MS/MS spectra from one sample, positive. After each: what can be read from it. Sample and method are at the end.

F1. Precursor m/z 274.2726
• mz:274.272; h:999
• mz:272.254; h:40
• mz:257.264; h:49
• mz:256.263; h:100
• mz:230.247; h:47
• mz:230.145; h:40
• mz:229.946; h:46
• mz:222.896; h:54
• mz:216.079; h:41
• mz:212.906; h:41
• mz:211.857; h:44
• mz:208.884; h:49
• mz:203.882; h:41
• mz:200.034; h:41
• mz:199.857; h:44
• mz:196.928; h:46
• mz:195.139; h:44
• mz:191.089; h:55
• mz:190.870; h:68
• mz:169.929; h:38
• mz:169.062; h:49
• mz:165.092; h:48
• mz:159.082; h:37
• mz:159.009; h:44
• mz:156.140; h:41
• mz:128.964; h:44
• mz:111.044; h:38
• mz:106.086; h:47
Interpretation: Best ion formula, uncertain: C16H36NO2+. tR 10.0 min.

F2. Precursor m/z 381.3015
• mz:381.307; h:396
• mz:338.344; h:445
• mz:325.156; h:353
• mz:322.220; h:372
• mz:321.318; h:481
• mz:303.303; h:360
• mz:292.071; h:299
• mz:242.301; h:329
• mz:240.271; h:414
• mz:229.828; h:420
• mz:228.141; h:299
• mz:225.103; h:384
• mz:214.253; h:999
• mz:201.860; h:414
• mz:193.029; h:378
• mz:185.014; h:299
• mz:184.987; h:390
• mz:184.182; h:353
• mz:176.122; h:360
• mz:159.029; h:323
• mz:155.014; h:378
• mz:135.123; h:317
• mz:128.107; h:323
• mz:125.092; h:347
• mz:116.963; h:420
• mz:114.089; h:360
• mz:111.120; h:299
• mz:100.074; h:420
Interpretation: Best ion formula, uncertain: C23H41O4+. A better scan would help confirm this. Much of the strong signal is not assigned to this ion. tR 10.9 min.

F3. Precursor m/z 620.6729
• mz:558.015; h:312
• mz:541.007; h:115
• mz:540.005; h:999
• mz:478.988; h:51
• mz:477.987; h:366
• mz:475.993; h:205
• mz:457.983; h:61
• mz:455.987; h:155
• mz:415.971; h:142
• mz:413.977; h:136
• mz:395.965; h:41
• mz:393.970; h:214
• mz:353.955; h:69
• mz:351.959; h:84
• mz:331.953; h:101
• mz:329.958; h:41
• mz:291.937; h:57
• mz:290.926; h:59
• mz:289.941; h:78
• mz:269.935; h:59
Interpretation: Likely inorganic or metal-containing ion. tR 5.6 min.

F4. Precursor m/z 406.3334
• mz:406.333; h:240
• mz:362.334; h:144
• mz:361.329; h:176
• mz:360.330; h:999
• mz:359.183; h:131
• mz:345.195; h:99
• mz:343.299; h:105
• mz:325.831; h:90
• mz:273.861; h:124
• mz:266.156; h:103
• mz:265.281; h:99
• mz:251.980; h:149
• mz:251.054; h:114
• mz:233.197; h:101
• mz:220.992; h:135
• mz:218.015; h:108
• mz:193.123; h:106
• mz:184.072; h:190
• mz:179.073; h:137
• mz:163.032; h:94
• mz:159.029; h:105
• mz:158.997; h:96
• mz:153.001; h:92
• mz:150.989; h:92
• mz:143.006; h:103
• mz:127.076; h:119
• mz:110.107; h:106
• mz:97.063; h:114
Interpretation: Neutral losses: CH2O2 to 360.330. Low-mass fragments fit 127.076 C7H11O2+. Ranked ion formulas (unconfirmed): C22H48NO3S+ (score 0.09, explains 44%). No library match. tR 10.9 min.

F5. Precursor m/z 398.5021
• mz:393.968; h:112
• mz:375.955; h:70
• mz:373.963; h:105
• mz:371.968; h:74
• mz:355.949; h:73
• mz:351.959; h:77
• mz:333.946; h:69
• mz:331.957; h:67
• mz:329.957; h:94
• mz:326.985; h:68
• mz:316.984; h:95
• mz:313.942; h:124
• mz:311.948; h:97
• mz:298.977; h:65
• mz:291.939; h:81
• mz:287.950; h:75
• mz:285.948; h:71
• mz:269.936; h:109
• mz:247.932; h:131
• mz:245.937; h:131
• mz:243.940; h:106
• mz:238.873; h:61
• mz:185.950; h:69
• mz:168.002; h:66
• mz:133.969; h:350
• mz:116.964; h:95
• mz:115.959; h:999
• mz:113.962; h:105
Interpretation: Likely inorganic or metal-containing ion. tR 9.0 min.

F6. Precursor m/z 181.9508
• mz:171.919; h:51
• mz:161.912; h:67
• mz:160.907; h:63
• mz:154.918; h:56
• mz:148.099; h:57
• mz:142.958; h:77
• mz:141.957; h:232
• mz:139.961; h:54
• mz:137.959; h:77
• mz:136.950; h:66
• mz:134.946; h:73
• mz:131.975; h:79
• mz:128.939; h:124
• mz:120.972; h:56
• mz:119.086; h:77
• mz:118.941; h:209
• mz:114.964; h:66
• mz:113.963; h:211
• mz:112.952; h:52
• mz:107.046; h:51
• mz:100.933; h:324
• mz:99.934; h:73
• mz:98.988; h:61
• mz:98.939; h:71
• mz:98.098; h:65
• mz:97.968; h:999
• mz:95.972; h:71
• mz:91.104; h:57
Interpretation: Likely inorganic or metal-containing ion. tR 9.1 min.

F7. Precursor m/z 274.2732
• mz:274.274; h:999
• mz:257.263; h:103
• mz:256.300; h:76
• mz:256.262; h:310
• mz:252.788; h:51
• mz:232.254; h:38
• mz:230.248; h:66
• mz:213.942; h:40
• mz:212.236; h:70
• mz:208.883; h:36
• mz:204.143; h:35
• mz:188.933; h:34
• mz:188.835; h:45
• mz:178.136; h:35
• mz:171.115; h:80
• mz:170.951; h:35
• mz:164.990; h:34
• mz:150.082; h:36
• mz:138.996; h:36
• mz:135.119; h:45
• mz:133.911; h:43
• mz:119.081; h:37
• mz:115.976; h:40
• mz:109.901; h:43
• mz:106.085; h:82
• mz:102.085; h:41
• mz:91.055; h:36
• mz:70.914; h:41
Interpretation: Best ion formula, uncertain: C16H36NO2+. tR 6.0 min.

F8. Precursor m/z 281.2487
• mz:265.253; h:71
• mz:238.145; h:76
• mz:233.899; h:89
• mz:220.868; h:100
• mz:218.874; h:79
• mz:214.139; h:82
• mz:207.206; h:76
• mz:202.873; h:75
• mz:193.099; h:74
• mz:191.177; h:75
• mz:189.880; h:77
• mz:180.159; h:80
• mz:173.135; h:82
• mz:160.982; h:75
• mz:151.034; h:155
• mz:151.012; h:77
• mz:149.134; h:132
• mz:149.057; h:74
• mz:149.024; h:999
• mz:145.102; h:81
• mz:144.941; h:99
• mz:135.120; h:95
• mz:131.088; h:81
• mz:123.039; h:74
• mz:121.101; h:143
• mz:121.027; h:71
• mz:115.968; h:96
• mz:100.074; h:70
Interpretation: Low-mass fragments fit 121.101 C9H13+. Formula: undetermined. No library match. tR 6.5 min.

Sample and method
Instrument: maXis
Run type: blank
Method: organic extract, maXis
Title: Human dataset
Repository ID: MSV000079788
